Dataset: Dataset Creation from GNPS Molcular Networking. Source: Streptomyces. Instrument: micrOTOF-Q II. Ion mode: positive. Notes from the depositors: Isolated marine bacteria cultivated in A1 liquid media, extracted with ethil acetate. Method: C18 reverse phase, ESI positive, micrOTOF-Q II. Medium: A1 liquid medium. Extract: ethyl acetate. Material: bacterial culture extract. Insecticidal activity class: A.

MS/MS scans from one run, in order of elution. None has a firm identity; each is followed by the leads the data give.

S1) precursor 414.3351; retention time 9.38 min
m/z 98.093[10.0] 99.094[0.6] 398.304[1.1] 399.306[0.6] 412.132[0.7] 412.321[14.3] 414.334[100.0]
Composition C27H44NO2+; not identified further.

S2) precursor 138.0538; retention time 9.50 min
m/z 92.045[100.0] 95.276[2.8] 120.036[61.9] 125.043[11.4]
Ion formula probably C5H9NNaO2+. Estimated probability 0.54.
Ranked candidates for C5H9NO2 [M+Na]+: Proline, O=C(O)C1CCCN1 (0.30); other (0.70)

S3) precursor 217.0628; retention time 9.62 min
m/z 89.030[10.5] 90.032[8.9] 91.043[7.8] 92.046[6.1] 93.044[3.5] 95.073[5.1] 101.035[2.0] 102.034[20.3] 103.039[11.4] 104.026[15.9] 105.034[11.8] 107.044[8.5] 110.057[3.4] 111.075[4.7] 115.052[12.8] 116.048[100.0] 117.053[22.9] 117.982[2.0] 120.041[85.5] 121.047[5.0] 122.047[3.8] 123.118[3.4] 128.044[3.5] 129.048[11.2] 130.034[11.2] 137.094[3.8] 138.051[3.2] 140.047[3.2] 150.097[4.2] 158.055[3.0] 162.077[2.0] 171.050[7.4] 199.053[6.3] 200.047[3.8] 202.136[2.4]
Ion formula probably C11H9N2O3+. Estimated probability 0.59.

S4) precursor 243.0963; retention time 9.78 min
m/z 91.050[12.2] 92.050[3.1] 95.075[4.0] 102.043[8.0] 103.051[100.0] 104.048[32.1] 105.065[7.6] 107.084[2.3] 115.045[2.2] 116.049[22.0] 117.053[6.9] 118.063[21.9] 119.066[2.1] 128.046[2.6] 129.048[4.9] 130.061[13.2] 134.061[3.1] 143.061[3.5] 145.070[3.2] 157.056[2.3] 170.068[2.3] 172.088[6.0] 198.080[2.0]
Formula candidates: C10H15N2O5+ 0.08.

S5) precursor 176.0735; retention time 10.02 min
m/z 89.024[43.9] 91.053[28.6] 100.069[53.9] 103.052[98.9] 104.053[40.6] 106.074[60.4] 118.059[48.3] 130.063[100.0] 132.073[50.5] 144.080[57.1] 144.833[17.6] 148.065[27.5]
Ion formula probably C10H10NO2+. A better scan would help confirm this. Much of the strong signal is not assigned to this ion.

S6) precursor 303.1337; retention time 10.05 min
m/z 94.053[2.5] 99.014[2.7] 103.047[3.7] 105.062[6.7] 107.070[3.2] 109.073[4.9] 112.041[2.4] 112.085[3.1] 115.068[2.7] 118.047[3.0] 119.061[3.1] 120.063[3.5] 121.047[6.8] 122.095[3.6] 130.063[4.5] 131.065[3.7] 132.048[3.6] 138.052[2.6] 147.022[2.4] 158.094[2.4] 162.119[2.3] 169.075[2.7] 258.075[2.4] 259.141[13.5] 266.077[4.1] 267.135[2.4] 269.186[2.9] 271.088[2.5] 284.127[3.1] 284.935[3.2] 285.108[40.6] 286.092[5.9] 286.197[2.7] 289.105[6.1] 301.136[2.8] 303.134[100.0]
Losses from the precursor: CO2 to 259.141. Small ions: 107.070 C4H11O3+.

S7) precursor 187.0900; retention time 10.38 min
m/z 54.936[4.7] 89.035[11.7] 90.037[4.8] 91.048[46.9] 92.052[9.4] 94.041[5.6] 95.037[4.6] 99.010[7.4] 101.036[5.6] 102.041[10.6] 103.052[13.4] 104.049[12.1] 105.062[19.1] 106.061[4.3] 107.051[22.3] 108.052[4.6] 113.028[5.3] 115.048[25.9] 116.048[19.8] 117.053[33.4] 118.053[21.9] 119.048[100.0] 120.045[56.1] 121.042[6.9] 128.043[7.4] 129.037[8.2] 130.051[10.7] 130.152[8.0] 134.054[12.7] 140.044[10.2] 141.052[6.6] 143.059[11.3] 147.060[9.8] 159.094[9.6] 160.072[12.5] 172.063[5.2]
Not annotated.

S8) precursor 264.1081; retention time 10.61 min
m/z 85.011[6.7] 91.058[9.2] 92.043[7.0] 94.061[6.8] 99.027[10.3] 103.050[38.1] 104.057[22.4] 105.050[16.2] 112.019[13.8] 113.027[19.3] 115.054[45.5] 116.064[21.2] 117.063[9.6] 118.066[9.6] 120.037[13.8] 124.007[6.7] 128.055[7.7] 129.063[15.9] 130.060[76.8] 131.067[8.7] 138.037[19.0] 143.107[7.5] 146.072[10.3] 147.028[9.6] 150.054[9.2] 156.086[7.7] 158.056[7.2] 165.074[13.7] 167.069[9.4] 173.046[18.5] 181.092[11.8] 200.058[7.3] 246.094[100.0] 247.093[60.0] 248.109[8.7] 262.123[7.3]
Losses from the precursor: H2O to 246.094. Small ions: 115.054 C9H7+.

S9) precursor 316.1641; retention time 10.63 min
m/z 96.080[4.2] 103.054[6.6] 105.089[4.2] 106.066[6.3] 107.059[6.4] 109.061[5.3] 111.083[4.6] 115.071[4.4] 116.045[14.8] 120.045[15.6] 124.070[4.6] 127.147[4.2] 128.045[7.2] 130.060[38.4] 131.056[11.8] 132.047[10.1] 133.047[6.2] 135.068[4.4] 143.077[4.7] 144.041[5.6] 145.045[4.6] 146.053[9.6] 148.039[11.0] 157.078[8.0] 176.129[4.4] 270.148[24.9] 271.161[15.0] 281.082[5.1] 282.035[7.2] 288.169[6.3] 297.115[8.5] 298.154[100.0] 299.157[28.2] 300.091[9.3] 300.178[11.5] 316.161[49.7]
Formula candidates: C15H23N3NaO3+ 0.17.

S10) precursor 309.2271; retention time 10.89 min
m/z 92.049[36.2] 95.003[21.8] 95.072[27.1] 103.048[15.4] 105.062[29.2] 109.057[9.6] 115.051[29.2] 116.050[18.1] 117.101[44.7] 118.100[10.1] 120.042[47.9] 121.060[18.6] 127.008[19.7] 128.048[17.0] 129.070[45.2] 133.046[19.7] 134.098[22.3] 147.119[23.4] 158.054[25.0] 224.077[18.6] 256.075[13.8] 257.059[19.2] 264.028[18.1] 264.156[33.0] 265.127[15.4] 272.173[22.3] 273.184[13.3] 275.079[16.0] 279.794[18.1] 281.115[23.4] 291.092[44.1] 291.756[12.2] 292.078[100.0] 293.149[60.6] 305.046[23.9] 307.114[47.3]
Small ions: 117.101 C5H13N2O+, 103.048 C3H7N2O2+.

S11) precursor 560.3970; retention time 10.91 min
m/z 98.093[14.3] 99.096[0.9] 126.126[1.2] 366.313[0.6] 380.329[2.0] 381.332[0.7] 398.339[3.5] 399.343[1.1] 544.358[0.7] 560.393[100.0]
Losses from the precursor: C6H10O5 to 398.339, C6H12O6 to 380.329. Ion formula probably C33H54NO6+.

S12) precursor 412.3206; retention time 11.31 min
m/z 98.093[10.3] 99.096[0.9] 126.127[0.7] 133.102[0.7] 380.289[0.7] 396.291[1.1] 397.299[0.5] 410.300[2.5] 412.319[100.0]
Composition C27H42NO2+; not identified further.

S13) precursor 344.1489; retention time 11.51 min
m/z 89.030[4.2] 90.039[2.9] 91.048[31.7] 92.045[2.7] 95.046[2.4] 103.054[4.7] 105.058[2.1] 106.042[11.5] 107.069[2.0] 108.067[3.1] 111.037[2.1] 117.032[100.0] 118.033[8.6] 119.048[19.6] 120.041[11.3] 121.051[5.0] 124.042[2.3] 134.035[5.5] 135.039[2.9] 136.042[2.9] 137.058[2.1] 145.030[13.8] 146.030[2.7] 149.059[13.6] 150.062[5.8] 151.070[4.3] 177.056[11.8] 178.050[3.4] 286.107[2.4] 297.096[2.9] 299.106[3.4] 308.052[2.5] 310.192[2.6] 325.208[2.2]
Ion C19H22NO5+, likely [M+H]+ of C19H21NO5; structure open. Estimated probability 0.71.

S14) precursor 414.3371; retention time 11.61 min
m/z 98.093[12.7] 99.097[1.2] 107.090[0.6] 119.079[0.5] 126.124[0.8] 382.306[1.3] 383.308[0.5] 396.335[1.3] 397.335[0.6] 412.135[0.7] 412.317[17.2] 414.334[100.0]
Composition C27H44NO2+; not identified further.

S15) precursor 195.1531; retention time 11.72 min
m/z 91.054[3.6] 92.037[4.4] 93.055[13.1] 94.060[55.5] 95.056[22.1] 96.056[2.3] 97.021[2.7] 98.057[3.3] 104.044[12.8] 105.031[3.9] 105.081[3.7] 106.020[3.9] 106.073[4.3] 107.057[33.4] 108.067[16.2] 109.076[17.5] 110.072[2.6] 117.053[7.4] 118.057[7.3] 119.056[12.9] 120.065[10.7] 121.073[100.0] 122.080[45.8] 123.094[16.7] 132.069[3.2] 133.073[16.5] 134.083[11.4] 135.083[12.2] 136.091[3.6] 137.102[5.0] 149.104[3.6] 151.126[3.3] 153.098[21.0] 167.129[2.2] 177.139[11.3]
Losses from the precursor: H2O to 177.139.

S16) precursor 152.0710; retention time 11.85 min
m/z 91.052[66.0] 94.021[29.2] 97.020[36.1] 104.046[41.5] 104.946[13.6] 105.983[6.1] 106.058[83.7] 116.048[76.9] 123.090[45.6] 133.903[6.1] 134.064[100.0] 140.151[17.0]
Losses from the precursor: 2 H2O to 116.048. Ion C8H10NO2+, likely [M+H]+ of C8H9NO2; structure open. Much of the strong signal is not assigned to this ion.
